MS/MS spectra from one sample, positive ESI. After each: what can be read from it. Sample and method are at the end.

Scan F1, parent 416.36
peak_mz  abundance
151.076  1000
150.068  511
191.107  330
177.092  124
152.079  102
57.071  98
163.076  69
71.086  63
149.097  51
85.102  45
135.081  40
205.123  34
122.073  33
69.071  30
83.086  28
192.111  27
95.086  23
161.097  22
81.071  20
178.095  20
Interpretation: Best ion formula, uncertain: C28H47O2+. The selected precursor is its M+1 isotope peak. Retention time: 559 s.

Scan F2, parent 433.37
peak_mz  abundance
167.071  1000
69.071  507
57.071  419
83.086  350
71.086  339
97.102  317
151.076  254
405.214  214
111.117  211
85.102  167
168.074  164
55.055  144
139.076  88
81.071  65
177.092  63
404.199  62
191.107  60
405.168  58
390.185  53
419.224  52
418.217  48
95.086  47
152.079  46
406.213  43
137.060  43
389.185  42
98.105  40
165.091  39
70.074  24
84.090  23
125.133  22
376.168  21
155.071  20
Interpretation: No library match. Formula: undetermined. Small ions: 111.117 C8H15+, 97.102 C7H13+, 85.102 C6H13+, 83.086 C6H11+, 81.071 C6H9+, 71.086 C5H11+, 69.071 C5H9+, 57.071 C4H9+, 55.055 C4H7+. Retention time: 559 s.

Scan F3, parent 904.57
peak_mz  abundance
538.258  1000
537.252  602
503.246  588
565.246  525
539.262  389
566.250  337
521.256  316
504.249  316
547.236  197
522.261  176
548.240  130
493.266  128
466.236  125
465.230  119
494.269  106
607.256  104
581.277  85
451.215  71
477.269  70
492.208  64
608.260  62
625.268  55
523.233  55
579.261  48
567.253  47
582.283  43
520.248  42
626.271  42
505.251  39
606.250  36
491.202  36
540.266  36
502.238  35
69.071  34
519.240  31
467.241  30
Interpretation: Likely formula C55H74N4O7 ([M+H]+, ion C55H75N4O7+). The selected precursor is its M+1 isotope peak. Retention time: 560 s.

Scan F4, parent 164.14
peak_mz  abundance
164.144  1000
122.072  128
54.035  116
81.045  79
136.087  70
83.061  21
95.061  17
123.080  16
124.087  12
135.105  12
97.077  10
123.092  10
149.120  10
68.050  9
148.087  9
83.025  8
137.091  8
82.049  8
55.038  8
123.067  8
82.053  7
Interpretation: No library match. Formula: undetermined. Retention time: 560 s.

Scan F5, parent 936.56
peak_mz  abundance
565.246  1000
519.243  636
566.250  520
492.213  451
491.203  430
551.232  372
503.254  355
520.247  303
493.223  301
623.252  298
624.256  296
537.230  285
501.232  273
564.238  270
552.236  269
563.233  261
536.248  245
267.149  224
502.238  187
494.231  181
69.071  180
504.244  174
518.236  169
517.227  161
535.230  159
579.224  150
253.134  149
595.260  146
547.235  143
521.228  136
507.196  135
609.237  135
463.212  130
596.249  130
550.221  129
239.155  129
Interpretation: Best ion formula, uncertain: C55H75N4O9+. The selected precursor is its M+1 isotope peak. Retention time: 561 s.

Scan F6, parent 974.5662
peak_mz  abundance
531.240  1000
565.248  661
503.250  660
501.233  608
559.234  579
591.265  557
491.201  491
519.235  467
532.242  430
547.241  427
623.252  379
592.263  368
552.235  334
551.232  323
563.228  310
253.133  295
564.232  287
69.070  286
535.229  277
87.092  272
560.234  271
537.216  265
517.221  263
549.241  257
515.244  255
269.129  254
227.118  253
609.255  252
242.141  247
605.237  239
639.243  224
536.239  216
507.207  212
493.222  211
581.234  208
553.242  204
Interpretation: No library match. Formula: undetermined. Small ions: 87.092 C4H11N2+, 69.070 C5H9+. Retention time: 563 s.

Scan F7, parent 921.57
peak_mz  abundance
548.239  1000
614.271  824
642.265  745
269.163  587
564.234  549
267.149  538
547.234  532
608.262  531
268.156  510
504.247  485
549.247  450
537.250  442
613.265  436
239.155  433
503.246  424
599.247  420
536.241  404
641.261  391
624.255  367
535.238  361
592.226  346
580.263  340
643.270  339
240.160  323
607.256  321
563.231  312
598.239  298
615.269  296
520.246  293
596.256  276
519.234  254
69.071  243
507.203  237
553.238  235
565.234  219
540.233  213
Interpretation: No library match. Formula: undetermined. Small ions: 69.071 C5H9+. Retention time: 564 s.

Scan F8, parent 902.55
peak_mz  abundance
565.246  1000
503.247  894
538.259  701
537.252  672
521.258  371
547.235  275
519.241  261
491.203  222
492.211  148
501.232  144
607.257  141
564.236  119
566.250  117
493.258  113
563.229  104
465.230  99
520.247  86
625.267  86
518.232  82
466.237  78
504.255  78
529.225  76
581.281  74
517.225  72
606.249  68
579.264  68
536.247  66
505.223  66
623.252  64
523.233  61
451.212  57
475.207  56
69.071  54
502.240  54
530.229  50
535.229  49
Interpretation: [M+H]+ of C55H72N4O7; a weak lead is C=Cc1c(C)c2cc3nc(c4c5[nH]c(cc6nc(cc1[nH]2)C(C=O)=C6CC)c(C)c5C(=O)C4(O)C(=O)OC)C(CCC(=O)OCC=C(C)CCCC(C)CCCC(C)CCCC(C)C)C3C or something close to it. The selected precursor is its M+1 isotope peak. Retention time: 564 s.

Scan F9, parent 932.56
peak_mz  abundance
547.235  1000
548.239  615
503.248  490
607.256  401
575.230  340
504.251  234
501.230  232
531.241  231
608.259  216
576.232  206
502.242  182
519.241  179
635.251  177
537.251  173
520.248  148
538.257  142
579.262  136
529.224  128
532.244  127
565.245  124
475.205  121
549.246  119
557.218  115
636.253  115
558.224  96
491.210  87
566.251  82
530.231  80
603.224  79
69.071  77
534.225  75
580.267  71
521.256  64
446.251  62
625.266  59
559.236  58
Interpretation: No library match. Formula: undetermined. Small ions: 69.071 C5H9+. Retention time: 565 s.

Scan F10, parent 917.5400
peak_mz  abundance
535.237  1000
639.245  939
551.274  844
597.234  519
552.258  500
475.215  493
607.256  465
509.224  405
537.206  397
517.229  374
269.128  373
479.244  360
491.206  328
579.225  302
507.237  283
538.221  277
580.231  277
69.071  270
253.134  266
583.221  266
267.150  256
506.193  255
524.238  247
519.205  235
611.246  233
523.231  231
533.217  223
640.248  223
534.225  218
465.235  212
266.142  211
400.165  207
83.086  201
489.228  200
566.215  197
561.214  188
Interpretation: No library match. Formula: undetermined. Small ions: 83.086 C6H11+, 69.071 C5H9+. Retention time: 565 s.

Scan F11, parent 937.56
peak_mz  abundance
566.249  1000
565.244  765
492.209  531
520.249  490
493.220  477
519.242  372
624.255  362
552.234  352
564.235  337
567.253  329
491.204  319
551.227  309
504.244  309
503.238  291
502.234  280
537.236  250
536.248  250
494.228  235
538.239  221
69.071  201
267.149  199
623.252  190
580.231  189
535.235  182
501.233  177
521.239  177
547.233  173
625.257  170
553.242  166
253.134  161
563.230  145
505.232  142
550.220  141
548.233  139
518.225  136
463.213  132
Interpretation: Best ion formula, uncertain: C55H75N4O9+. The selected precursor is its M+2 isotope peak. Retention time: 566 s.

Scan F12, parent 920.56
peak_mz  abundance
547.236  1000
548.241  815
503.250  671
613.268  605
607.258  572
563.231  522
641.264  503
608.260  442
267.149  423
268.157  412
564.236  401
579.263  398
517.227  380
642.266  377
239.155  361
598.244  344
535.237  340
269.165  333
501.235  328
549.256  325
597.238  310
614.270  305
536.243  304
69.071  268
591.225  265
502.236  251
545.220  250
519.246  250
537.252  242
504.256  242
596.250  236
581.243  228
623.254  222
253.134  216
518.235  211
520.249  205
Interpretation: Best ion formula, uncertain: C55H75N4O8+. The selected precursor is its M+1 isotope peak. Retention time: 568 s.

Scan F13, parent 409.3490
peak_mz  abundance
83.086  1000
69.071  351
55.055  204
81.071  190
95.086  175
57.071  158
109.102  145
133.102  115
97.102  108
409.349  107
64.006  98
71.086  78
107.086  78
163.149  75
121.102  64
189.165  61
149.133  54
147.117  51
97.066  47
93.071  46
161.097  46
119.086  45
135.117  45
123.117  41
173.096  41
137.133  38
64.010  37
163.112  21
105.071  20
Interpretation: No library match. Formula: undetermined. Small ions: 163.149 C12H19+, 149.133 C11H17+, 109.102 C8H13+, 107.086 C8H11+, 97.102 C7H13+, 95.086 C7H11+, 83.086 C6H11+, 81.071 C6H9+, 71.086 C5H11+, 69.071 C5H9+, 57.071 C4H9+, 55.055 C4H7+. Retention time: 570 s.

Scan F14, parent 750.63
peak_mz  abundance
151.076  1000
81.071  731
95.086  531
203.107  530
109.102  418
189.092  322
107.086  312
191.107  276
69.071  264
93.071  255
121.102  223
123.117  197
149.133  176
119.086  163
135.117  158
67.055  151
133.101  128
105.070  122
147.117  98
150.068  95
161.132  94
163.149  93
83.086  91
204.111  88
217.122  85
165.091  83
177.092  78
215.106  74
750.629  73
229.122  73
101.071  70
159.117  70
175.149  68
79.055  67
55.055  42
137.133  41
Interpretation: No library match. Formula: undetermined. Small ions: 163.149 C12H19+, 161.132 C12H17+, 159.117 C12H15+, 149.133 C11H17+, 123.117 C9H15+, 119.086 C9H11+, 109.102 C8H13+, 107.086 C8H11+, 105.070 C8H9+, 101.071 C4H9N2O+, 95.086 C7H11+, 93.071 C7H9+, 83.086 C6H11+, 81.071 C6H9+, 79.055 C6H7+, 69.071 C5H9+, 67.055 C5H7+. Retention time: 570 s.

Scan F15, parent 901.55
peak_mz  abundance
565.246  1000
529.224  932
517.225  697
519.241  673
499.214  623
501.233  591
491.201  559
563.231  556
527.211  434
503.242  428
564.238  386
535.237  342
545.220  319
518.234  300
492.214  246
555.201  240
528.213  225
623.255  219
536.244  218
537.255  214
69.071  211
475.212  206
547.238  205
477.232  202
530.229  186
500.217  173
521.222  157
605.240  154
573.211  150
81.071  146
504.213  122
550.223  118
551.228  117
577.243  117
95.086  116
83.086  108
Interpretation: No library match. Formula: undetermined. Small ions: 95.086 C7H11+, 83.086 C6H11+, 81.071 C6H9+, 69.071 C5H9+. Retention time: 571 s.

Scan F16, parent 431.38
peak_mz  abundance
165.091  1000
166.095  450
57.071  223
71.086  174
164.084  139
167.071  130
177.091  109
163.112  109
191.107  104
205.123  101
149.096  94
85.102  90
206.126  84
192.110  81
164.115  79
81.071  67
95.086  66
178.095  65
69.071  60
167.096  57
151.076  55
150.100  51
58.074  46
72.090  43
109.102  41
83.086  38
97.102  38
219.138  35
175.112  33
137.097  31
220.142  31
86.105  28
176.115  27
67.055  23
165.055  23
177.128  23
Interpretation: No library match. Formula: undetermined. Small ions: 95.086 C7H11+, 85.102 C6H13+, 81.071 C6H9+, 71.086 C5H11+, 69.071 C5H9+, 57.071 C4H9+. Retention time: 572 s.

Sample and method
Source: Euphorbiaceae
Instrument: Q-Exactive Plus
Preparation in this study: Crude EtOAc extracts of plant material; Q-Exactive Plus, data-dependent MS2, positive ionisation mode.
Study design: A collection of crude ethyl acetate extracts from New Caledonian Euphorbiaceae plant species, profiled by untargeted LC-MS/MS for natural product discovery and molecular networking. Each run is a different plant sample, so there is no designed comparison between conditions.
Method: Q-Exactive Plus, ddMS2, positive mode
Material: plant crude extract
Extract: ethyl acetate
Setting: New Caledonia
Dataset: New Caledonian Euphorbiaceae part1
MassIVE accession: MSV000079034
